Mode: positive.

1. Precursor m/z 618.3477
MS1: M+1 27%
**0-10%** 147.0660 [C6H11O4+] / 112.8707 / 98.9309 / 521.8136 / 583.6636
**10-40%** 183.1013 [C10H15O3+] / 83.0492 [C5H7O+]
**40-100%** 111.0439 [C6H7O2+] / 201.1116 [C10H17O4+] / 129.0546 [C6H9O3+] / 101.0598 [C5H9O2+]
ID: Likely (AA-BD)3 cyclic, O=C1CCCCC(=O)OCCCCOC(=O)CCCCC(=O)OCCCCOC(=O)CCCCC(=O)OCCCCO1 (C30H48O12, [M+NH4]+). Confidence 0.75. RT 0.7 min. Collision energy 50.
Possible structures for C30H48O12 [M+NH4]+ (probability): 0.75 (AA-BD)3 cyclic, O=C1CCCCC(=O)OCCCCOC(=O)CCCCC(=O)OCCCCOC(=O)CCCCC(=O)OCCCCO1; 0.25 other

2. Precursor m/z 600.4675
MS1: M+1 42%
**10-40%** 101.0603 [C5H9O2+] / 71.0854 [C5H11+] / 87.0440 [C4H7O2+] / 148.8465 / 203.9368 / 449.2166 / 280.2359
**40-100%** 89.0596 [C4H9O2+] / 70.0650 / 116.0707
ID: Best ion formula, uncertain: C30H66NO10+. Confidence 0.77. RT 0.7 min. Collision energy 50.

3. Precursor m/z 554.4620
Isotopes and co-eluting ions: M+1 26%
**10-40%** 71.0857 [C5H11+] / 64.0074
**40-100%** 89.0594 / 133.0860
ID: Tentatively CCCCCCCCCCOCCOCCOCCOCCOCCOCCOCCOCCCCC or a related isomer (C29H60O8, [M+NH4]+). Confidence 0.51. RT 0.8 min. Collision energy 50.
Possible structures for C29H60O8 [M+NH4]+ (probability): 0.30 CCCCCCCCCCCCCCCOCCOCCOCCOCCOCCOCCOCCO; 0.11 CCCCCCCCCCOCCOCCOCCOCCOCCOCCOCCOCCCCC; 0.03 CCCCCCCCOCCOCCOCCOCCOCCOCCOCCOCCCCCCC; 0.56 other

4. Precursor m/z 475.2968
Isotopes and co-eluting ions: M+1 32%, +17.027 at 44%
**0-10%** 91.0540 [C7H7+] / 154.1924 / 193.1909 / 94.0970
**10-40%** 363.1744
**40-100%** 251.0467 [C12H12O4P+] / 307.1093 [C16H20O4P+] / 57.0698 [C4H9+]
ID: Tentatively bis(2,4-ditert-butylphenyl) hydrogen phosphate, CC(C)(C)c1ccc(OP(=O)(O)Oc2ccc(C(C)(C)C)cc2C(C)(C)C)c(C(C)(C)C)c1 (C28H43O4P, [M+H]+). Likely class: Organic phosphoric acids and derivatives. Confidence 0.53. RT 0.8 min. Collision energy 50.
Possible structures for C28H43O4P [M+H]+ (probability): 0.53 bis(2,4-ditert-butylphenyl) hydrogen phosphate, CC(C)(C)c1ccc(OP(=O)(O)Oc2ccc(C(C)(C)C)cc2C(C)(C)C)c(C(C)(C)C)c1; 0.47 other

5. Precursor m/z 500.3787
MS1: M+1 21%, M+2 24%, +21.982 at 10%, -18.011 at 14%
**10-40%** 86.0969 / 227.8297 / 146.8748 / 415.0696
**40-100%** 59.0491 [C3H7O+]
ID: Likely PPG (8), CC(O)COC(C)COC(C)COC(C)COC(C)COC(C)COC(C)COC(C)CO (C24H50O9, [M+NH4]+). Likely class: Organooxygen compounds. This scan alone may not settle the call. Confidence 0.74. RT 0.8 min. Collision energy 50.
Possible structures for C24H50O9 [M+NH4]+ (probability): 0.74 PPG (8), CC(O)COC(C)COC(C)COC(C)COC(C)COC(C)COC(C)COC(C)CO; 0.26 other

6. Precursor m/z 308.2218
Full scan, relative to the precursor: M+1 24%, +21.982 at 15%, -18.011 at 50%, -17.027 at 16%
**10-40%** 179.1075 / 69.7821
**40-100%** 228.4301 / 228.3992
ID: The ion is C18H30NO3+. This scan alone may not settle the call. Some main peaks are unassigned, so the spectrum may be mixed. RT 0.8 min. Collision energy 50.

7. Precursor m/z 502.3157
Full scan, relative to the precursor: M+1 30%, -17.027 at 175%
**10-40%** 418.0382 / 207.8463 / 64.0143
**40-100%** 116.0706 [C5H10NO2+] / 70.0653 [C4H8N+]
ID: Best ion formula, uncertain: C29H44NO6+. Confidence 0.72. RT 0.8 min. Collision energy 50.

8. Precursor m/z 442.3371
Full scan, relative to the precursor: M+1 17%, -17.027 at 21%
**10-40%** 390.3615 / 95.9337
**40-100%** 59.0492 [C3H7O+]
ID: Tentatively PPG (7), CC(O)COC(C)COC(C)COC(C)COC(C)COC(C)COC(C)CO (C21H44O8, [M+NH4]+). This ion alone may not settle the call. Confidence 0.58. RT 0.8 min. Collision energy 50.

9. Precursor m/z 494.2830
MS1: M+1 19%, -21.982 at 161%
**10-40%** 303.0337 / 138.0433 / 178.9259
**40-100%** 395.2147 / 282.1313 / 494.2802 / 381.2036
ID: Candidate ion formulas, none certain: C23H41N3NaO7+ (score 0.24, explains 64%). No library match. RT 0.8 min. Collision energy 50.

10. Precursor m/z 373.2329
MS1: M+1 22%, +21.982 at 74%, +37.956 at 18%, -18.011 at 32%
**10-40%** 54.9441 / 166.0868 [C9H12NO2+]
**40-100%** 86.0964 [C5H12N+] / 129.0546 [C6H9O3+] / 59.0491 [C3H7O+] / 73.0467
ID: Ion C18H33N2O6+, likely [M+H]+ of C18H32N2O6; structure open. Likely class: Carboxylic acids and derivatives. This scan alone may not settle the call. Confidence 0.78. RT 0.8 min. Collision energy 50.

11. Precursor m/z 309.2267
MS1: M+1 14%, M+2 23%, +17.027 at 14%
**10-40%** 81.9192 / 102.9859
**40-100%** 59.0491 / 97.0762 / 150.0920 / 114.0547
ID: Best ion formula, uncertain: C15H33O6+. This scan alone may not settle the call. RT 0.8 min. Collision energy 50.

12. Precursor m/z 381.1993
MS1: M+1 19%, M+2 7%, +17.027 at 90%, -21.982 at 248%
**10-40%** 169.0477 [C6H10NaO4+] / 130.0656 [C9H8N+] / 188.1437 [C13H18N+] / 150.0910 [C9H12NO+] / 105.0338 [C7H5O+] / 70.0652 [C4H8N+] / 105.0695 [C8H9+] / 120.0813 [C8H10N+] / 136.0753 [C8H10NO+] / 86.0965 [C5H12N+] / 234.1444
**40-100%** 282.1310 [C12H21NNaO5+ loss of C5H9NO] / 268.1127 / 381.2013 [C17H30N2NaO6+ (precursor)]
ID: Ion C17H30N2NaO6+, likely [M+Na]+ of C17H30N2O6; structure open. This ion alone may not settle the call. Confidence 0.78. RT 0.8 min. Collision energy 50.

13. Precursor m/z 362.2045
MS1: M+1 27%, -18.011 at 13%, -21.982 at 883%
**10-40%** 146.0967 [C10H12N+] / 245.1637 [C15H21N2O+] / 203.1162 [C10H16N2NaO+]
**40-100%** 249.1200 [C11H18N2NaO3+] / 362.2068 [C17H29N3NaO4+ (precursor)] / 98.0960 [C6H12N+]
ID: Best ion formula, uncertain: C17H29N3NaO4+. Likely class: Carboxylic acids and derivatives. This ion alone may not settle the call. Confidence 0.72. RT 0.8 min. Collision energy 50.

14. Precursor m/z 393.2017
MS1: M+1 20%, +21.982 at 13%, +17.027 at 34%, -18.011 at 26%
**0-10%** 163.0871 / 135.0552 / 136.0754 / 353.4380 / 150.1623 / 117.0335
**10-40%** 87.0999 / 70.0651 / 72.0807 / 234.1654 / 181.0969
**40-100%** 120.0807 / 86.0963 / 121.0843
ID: Small ions: 136.0754 C8H10NO+, 120.0807 C8H10N+, 86.0963 C5H12N+, 72.0807 C4H10N+, 70.0651 C4H8N+. Often a marker: 120.0807 (phenylalanine immonium), 86.0963 (leucine or isoleucine immonium), 70.0651 (proline immonium); isomers are possible. No formula scored well. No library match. RT 0.8 min. Collision energy 50.

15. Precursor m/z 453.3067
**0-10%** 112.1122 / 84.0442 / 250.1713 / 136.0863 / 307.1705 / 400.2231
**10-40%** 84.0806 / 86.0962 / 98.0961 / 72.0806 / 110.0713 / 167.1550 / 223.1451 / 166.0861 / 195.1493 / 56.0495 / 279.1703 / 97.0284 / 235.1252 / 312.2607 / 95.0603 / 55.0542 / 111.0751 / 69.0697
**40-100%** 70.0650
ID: Small ions: 166.0861 C9H12NO2+, 112.1122 C7H14N+, 110.0713 C5H8N3+, 98.0961 C6H12N+, 97.0284 C5H5O2+, 95.0603 C5H7N2+, 86.0962 C5H12N+, 84.0806 C5H10N+, 84.0442 C4H6NO+, 72.0806 C4H10N+, 70.0650 C4H8N+, 69.0697 C5H9+, 56.0495 C3H6N+, 55.0542 C4H7+. Often a marker: 110.0713 (histidine immonium), 86.0962 (leucine or isoleucine immonium), 84.0806 (lysine or pipecolate immonium); isomers are possible. Candidate ion formulas, none certain: C23H41N4O5+ (score 0.45, explains 79%). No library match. The spectrum may be mixed. RT 0.8 min. Collision energy 50.

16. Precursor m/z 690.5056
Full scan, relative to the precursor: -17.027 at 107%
**10-40%** 120.0806 [C8H10N+] / 143.0818 / 84.0808 [C5H10N+] / 551.2635 / 451.1060 / 110.0705 / 121.1011 [C9H13+] / 87.1001 / 129.1027 / 317.6893 / 250.8909
**40-100%** 86.0962 [C5H12N+] / 549.4850 / 81.0698 [C6H9+] / 95.0855 [C7H11+] / 86.0599 [C4H8NO+] / 83.0853 [C6H11+]
ID: Probably PE 32:1, C37H72NO8P, as [M+H]+. Confidence 0.87. RT 0.9 min. Collision energy 50.

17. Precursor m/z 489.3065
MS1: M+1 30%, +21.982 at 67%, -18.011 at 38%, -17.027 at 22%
**0-10%** 104.0527 / 56.0494 [C3H6N+] / 211.1439 [C11H19N2O2+] / 217.1336 [C13H17N2O+] / 61.0106 / 201.1047 / 98.0601 / 69.0699 / 245.1294
**10-40%** 86.0963 [C5H12N+] / 120.0806 [C8H10N+] / 183.1488 [C10H19N2O+]
**40-100%** 70.0650 [C4H8N+]
ID: Best ion formula, uncertain: C26H41N4O5+. Likely class: Polypeptides. Confidence 0.89. RT 0.9 min. Collision energy 50.

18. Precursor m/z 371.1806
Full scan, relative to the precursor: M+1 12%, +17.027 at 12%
**0-10%** 188.1431 [C13H18N+] / 168.1019 [C9H14NO2+] / 113.0237 [C5H5O3+] / 166.0873 / 55.0543 [C4H7+] / 69.0698 [C5H9+] / 212.0919 [C10H14NO4+] / 226.1079 [C11H16NO4+] / 212.1183 / 137.0602 [C8H9O2+] / 112.0395 [C5H6NO2+] / 82.0648 [C5H8N+] / 110.0712 / 195.0909 [C13H11N2+] / 95.0607 [C5H7N2+] / 120.0809 [C8H10N+] / 69.0338 [C4H5O+] / 182.1188 / 136.1119 [C9H14N+] / 84.0447 [C4H6NO+] / 180.1011
**10-40%** 86.0962 [C5H12N+] / 155.0818 [C7H11N2O2+] / 97.0284 [C5H5O2+] / 84.0808 [C5H10N+]
**40-100%** 70.0650 [C4H8N+] / 72.0808 [C4H10N+] / 127.0863 [C6H11N2O+]
ID: Best ion formula, uncertain: C17H27N2O7+. Confidence 0.57. RT 1.0 min. Collision energy 50.

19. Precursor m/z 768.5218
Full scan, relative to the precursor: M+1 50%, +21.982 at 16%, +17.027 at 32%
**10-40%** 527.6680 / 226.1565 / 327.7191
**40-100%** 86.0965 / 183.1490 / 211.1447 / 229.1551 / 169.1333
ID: Small ions: 169.1333 C9H17N2O+, 86.0965 C5H12N+. Often a marker: 86.0965 (leucine or isoleucine immonium); isomers are possible. No formula scored well. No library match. RT 1.0 min. Collision energy 50.

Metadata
Organism or sample type: Escherichia coli
Instrument: Thermo Orbitrap Exploris 240
Material: culture supernatant
Dose: 4x MIC
Time: 4 h
Strain: clinical isolate
Data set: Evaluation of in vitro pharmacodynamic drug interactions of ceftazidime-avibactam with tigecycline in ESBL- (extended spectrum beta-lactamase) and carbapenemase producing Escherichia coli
